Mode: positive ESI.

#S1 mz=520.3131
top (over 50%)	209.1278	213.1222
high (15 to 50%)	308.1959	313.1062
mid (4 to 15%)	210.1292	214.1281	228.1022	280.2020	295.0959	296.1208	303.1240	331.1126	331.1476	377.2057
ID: Fragment formulas: 308.1959 C16H26N3O3+, 228.1022 C14H14NO2+, 209.1278 C11H17N2O2+. Best ion formula, uncertain: C26H42N5O6+. Confidence 0.57. Eluted at 2.9 min.
Candidates for C26H38N4O6 [M+NH4]+, with the chance of each: Probestin, CC(C)CC(NC(=O)C(O)C(N)Cc1ccccc1)C(=O)N1CCCC1C(=O)N1CCCC1C(=O)O 38%; other 62%

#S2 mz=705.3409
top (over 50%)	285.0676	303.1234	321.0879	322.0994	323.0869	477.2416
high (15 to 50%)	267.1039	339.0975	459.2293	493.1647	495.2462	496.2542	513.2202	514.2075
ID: Formula candidates: C36H53N2O10S+ (score 0.14, explains 96%). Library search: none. Eluted at 2.9 min.

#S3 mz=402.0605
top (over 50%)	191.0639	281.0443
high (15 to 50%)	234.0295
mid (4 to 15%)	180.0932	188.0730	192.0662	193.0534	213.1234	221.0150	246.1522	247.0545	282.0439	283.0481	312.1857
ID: Formula candidates: C14H16N3O9S+ (score 0.10, explains 81%). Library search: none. Eluted at 3.4 min.

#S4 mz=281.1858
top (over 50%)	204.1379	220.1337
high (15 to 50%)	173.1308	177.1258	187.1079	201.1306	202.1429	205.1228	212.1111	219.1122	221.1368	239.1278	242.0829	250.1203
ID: Main product ions: 220.1337 C13H18NO2+, 205.1228 C13H17O2+, 204.1379 C13H18NO+. Best ion formula, uncertain: C15H25N2O3+. Eluted at 3.5 min.

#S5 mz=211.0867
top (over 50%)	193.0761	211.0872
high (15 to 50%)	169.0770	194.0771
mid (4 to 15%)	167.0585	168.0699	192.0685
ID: Mass differences fit H2O to 193.0761, C2H2O to 169.0770. [M+H]+ of C13H10N2O; best candidate, uncertain: 1-acetyl beta carboline, CC(=O)c1nccc2c1[nH]c1ccccc12. A better scan would help confirm this. Confidence 0.66. Eluted at 4.8 min.
Candidates for C13H10N2O [M+H]+, with the chance of each: 1-acetyl beta carboline, CC(=O)c1nccc2c1[nH]c1ccccc12 66%; 1-perimidin-4-ylideneethanol, CC(O)=c1ccc2cccc3ncnc1c23 6%; other 28%

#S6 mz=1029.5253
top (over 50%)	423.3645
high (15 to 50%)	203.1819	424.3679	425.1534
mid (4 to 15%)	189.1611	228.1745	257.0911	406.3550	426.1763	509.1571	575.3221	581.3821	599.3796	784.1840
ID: Ion formula C51H81O21+; adduct and structure open. Eluted at 5.1 min.

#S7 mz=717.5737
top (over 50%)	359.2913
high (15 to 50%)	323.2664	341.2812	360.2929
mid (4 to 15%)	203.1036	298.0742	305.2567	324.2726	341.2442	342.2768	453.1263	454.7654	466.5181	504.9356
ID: Best ion formula, uncertain: C38H77N4O8+. Another ion of the same compound would help confirm this. Confidence 0.86. Eluted at 5.2 min.

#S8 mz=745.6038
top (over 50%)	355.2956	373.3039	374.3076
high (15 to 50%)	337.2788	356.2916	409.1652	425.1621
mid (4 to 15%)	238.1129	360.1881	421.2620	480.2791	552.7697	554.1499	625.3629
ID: Best ion formula, uncertain: C40H81N4O8+. Another ion of the same compound would help confirm this. Eluted at 5.5 min.

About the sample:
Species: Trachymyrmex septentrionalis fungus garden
Mass spectrometer: maXis
Sample: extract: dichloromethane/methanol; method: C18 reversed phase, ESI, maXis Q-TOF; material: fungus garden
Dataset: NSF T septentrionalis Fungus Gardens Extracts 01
